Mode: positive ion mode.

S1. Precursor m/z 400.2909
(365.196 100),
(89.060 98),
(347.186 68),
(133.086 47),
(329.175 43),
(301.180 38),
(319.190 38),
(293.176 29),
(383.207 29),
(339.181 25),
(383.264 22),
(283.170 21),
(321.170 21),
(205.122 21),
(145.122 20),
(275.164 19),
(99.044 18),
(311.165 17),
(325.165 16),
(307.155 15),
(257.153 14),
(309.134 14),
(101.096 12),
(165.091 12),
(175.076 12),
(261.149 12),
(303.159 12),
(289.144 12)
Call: Ion formula probably C18H42NO8+. This ion alone may not settle the call. Much of the strong signal is not assigned to this ion. RT = 6.1 min

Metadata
Source given for the study: Ocean Environmental Samples
Acquired on: Q Exactive
Study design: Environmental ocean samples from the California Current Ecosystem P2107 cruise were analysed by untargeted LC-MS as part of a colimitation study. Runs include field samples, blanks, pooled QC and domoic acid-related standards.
Method: Q Exactive
Title: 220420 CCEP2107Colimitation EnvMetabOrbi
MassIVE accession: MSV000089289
